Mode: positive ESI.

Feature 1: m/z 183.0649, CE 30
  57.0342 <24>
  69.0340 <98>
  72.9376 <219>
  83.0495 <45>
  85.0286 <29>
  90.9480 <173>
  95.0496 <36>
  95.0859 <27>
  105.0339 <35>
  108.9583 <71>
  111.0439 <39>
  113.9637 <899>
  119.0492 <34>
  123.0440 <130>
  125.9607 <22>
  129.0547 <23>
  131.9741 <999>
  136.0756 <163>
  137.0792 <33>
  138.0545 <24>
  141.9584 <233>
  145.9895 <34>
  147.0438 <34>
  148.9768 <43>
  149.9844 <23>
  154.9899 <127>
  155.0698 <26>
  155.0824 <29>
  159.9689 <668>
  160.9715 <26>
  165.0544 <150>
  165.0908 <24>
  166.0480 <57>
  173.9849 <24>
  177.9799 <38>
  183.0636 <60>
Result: C9H11O4+; most likely C9H10O4 as [M+H]+. No structure assigned. Some main peaks are unassigned, so the spectrum may be mixed. The spectrum may be mixed. Retention time: 4.1 min.

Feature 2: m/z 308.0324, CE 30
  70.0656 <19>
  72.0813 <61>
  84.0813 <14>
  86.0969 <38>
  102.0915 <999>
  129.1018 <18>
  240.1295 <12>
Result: Low-mass fragments fit 102.0915 C5H12NO+, 72.0813 C4H10N+. Retention time: 6.2 min.

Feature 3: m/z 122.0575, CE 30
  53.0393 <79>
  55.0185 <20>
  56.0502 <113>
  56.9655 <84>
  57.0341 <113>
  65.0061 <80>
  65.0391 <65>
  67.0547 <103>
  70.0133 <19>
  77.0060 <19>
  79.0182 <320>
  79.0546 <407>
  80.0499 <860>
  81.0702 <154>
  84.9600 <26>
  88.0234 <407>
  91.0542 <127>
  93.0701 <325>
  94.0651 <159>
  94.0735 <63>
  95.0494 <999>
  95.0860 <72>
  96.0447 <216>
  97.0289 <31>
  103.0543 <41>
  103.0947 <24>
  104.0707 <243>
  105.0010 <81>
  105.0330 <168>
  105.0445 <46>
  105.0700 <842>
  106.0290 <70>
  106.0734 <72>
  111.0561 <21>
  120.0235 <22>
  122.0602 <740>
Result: Low-mass fragments fit 80.0499 C5H6N+, 67.0547 C5H7+, 57.0341 C3H5O+, 56.0502 C3H6N+. The spectrum may be mixed. Retention time: 4.5 min.

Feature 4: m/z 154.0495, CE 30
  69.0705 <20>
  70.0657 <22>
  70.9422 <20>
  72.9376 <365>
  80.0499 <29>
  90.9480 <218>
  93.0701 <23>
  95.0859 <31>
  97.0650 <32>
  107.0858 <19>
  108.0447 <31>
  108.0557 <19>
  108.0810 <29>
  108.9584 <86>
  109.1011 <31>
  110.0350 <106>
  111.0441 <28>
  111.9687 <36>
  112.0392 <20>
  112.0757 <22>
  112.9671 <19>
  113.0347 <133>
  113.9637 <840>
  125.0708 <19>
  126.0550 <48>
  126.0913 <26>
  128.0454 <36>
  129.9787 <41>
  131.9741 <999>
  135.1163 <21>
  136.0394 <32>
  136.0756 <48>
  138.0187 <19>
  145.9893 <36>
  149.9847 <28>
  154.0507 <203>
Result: Ion formula probably C7H8NO3+. Some main peaks are unassigned, so the spectrum may be mixed. The spectrum may be mixed. Retention time: 6.4 min.

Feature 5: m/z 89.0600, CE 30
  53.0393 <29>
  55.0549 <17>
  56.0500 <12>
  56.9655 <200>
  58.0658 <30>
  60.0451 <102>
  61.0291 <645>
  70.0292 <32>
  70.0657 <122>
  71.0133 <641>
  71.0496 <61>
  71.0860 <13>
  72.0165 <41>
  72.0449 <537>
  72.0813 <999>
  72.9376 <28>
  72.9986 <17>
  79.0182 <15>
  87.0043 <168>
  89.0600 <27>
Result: Neutral losses: C2H4 to 61.0291. Low-mass fragments fit 71.0496 C4H7O+, 61.0291 C2H5O2+, 60.0451 C2H6NO+. Retention time: 4.1 min.

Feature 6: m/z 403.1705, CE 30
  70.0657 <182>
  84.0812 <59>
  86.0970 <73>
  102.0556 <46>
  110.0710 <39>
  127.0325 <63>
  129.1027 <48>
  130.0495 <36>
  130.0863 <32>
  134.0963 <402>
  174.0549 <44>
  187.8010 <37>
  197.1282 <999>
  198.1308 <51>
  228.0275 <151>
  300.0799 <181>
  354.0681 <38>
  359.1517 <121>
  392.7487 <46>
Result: Candidate ion formulas, none certain: C17H27N2O9+ 0.64. Assuming C17H27N2O9+: fragment formulas: 197.1282 C10H17N2O2+, 174.0549 C10H8NO2+, 134.0963 C9H12N+, 129.1027 C6H13N2O+, 102.0556 C4H8NO2+, 86.0970 C5H12N+, 84.0812 C5H10N+, 70.0657 C4H8N+. Retention time: 6.0 min.

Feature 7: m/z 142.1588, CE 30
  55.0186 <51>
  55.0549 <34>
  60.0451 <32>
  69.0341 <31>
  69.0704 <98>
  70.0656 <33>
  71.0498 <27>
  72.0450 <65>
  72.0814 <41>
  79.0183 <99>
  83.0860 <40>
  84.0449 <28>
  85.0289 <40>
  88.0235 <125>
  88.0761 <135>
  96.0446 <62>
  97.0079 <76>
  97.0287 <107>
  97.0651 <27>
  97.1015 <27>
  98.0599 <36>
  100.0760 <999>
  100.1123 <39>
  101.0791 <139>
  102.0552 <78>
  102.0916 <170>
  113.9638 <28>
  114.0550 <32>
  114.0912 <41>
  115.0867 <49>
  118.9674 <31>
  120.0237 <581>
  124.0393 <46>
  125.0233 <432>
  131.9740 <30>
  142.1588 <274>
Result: Ion formula probably C9H20N+. Some main peaks are unassigned, so the spectrum may be mixed. The spectrum may be mixed. Retention time: 6.6 min.

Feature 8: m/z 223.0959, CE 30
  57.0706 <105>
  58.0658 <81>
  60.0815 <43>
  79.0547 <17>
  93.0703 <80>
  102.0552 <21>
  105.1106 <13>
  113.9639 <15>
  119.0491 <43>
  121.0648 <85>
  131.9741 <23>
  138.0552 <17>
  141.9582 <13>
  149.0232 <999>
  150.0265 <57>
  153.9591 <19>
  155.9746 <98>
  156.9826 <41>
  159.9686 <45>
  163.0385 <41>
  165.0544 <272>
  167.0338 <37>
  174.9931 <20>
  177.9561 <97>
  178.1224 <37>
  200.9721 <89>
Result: [M+H]+ of C12H14O4; probably Diethyl phthalate, CCOC(=O)c1ccccc1C(=O)OCC or a near isomer. Likely class: Benzene and substituted derivatives. Confidence 0.76. Retention time: 5.0 min.
Possible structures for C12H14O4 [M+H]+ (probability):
Diethyl phthalate, CCOC(=O)c1ccccc1C(=O)OCC 0.43
not listed 0.57
Assigned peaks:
57.0706: C4H9+
93.0703: C7H9+
119.0491: C8H7O+
121.0648: C8H9O+
149.0232: C8H5O3+
163.0385: C9H7O3+
165.0544: C9H9O3+

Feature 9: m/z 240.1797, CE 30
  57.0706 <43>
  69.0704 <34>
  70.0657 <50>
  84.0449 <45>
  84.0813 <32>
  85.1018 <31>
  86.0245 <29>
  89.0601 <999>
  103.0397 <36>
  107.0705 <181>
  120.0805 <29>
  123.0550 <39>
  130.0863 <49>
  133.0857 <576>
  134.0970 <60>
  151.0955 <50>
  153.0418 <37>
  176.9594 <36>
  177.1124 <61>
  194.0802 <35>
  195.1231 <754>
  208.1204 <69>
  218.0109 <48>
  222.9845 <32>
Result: [M+NH4]+ of C10H22O5, probably 3,6,9,12-Tetraoxatetradecan-1-ol, CCOCCOCCOCCOCCO. Likely class: Organooxygen compounds. Confidence 0.70. Retention time: 6.0 min.
Possible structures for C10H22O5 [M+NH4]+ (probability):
3,6,9,12-Tetraoxatetradecan-1-ol, CCOCCOCCOCCOCCO 0.70
not listed 0.30
Assigned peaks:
57.0706: C4H9+
89.0601: C4H9O2+
107.0705: C4H11O3+ from *OCCOCCO
177.1124: C8H17O4+
195.1231: C8H19O5+

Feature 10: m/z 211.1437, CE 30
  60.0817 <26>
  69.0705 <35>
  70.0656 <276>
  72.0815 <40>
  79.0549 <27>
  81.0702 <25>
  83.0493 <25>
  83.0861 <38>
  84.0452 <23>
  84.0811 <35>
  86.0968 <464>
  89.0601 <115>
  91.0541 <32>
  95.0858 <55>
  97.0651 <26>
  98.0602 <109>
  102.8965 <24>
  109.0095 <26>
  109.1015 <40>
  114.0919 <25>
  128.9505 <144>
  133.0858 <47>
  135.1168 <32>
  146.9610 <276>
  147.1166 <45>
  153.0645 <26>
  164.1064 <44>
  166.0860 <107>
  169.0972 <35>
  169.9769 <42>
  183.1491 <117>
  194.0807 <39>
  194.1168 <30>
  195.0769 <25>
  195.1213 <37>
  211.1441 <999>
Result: Low-mass fragments fit 169.0972 C8H13N2O2+, 147.1166 C11H15+, 135.1168 C10H15+, 114.0919 C6H12NO+, 109.1015 C8H13+, 98.0602 C5H8NO+, 97.0651 C6H9O+, 95.0858 C7H11+, 91.0541 C7H7+, 89.0601 C4H9O2+, 86.0968 C5H12N+, 84.0811 C5H10N+, 83.0861 C6H11+, 83.0493 C5H7O+, 81.0702 C6H9+, 79.0549 C6H7+, 72.0815 C4H10N+, 70.0656 C4H8N+, 69.0705 C5H9+. Often a marker: 89.0601 (polyethylene glycol unit), 86.0968 (leucine or isoleucine immonium), 70.0656 (proline immonium); isomers are possible. The spectrum may be mixed. Retention time: 6.0 min.

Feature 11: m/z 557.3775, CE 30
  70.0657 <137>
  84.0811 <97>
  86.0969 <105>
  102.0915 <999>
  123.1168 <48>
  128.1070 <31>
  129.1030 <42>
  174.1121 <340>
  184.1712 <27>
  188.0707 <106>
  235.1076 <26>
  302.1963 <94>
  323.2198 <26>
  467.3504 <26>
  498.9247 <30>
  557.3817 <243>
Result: Low-mass fragments fit 102.0915 C5H12NO+, 86.0969 C5H12N+, 84.0811 C5H10N+, 70.0657 C4H8N+. Retention time: 6.7 min.

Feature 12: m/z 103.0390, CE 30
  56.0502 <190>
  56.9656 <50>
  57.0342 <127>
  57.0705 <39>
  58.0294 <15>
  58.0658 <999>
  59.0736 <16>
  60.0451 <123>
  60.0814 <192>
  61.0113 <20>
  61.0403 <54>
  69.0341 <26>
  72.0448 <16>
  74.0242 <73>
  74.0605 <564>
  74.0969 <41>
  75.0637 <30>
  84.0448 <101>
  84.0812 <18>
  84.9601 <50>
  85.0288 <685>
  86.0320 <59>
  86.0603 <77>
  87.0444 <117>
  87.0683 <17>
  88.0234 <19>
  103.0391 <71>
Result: C4H7O3+; most likely C4H6O3 as [M+H]+. No structure assigned. Retention time: 4.6 min.

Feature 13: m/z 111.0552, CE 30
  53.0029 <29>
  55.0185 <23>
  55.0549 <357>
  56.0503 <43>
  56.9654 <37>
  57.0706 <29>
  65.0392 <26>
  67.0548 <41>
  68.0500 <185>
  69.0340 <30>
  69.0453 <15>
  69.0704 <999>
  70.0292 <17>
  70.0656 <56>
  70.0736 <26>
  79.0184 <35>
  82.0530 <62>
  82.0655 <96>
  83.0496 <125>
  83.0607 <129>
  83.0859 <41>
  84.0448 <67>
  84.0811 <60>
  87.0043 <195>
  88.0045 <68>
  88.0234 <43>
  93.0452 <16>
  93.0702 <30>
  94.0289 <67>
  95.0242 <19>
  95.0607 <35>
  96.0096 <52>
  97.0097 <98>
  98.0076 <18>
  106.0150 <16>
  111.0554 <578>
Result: Ion formula probably C5H7N2O+. The call may need more than this one scan. The spectrum may be mixed. Retention time: 4.4 min.

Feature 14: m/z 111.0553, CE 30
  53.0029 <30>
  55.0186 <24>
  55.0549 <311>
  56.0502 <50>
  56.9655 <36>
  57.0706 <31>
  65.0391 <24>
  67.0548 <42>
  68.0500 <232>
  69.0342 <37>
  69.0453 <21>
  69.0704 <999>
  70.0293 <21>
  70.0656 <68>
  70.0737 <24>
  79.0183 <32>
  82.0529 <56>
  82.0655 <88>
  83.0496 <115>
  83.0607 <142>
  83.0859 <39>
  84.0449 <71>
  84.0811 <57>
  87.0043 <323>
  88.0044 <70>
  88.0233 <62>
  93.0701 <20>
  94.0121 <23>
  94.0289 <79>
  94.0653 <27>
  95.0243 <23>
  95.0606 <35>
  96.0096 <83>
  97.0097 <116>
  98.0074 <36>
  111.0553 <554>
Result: Ion formula probably C5H7N2O+. The call may need more than this one scan. The spectrum may be mixed. Retention time: 3.6 min.

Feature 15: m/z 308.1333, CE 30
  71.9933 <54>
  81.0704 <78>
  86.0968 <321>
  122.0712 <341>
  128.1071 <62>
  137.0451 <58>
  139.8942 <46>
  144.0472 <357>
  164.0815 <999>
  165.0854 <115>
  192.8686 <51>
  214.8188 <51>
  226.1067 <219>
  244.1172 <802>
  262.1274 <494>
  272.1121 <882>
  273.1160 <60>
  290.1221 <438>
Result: Neutral losses: 2 H2O to 272.1121, CH2O2 + H2O to 244.1172. Low-mass fragments fit 164.0815 C8H10N3O+, 128.1071 C7H14NO+, 122.0712 C6H8N3+, 86.0968 C5H12N+, 81.0704 C6H9+. Often a marker: 86.0968 (leucine or isoleucine immonium); isomers are possible. Retention time: 4.3 min.

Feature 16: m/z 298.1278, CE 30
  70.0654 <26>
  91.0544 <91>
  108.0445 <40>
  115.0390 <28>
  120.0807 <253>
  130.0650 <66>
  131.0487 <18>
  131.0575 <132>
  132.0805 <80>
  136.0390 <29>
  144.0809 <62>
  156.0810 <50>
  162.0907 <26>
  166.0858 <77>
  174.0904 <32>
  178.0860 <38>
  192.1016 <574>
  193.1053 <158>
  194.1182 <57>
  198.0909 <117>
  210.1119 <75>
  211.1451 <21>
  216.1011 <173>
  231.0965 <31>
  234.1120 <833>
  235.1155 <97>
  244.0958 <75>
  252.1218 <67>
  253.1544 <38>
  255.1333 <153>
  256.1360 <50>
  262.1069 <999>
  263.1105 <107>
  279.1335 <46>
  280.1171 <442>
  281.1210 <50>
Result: C14H20NO6+; most likely C14H19NO6 as [M+H]+. No structure assigned. Likely class: Carboxylic acids and derivatives. Confidence 0.89. Retention time: 6.0 min.
Possible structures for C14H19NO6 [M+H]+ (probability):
O=C(O)C(Cc1ccccc1)NCC(=O)C(O)C(O)CO 0.22
O=C(O)C(Cc1ccccc1)NCC1(O)OCC(O)C1O 0.18
O=CC(NC(Cc1ccccc1)C(=O)O)C(O)C(O)CO (in silico) 0.03
not listed 0.57
Assigned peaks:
91.0544: C7H7+
108.0445: C6H6NO+
120.0807: C8H10N+
130.0650: C9H8N+
132.0805: C9H10N+
144.0809: C10H10N+
156.0810: C11H10N+
166.0858: C9H12NO2+
192.1016: C11H14NO2+
194.1182: C11H16NO2+
198.0909: C13H12NO+
210.1119: C11H16NO3+
234.1120: C13H16NO3+
262.1069: C14H16NO4+

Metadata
Species: Mus musculus
Acquired on: Thermo Q Exactive Orbitrap
Material: kidney
Treatment: unilateral ischemia-reperfusion (UIR)
Time: day 21 after surgery
Method: positive mode
Strain: C57BL/6
Run details: surgery: UIR
Study: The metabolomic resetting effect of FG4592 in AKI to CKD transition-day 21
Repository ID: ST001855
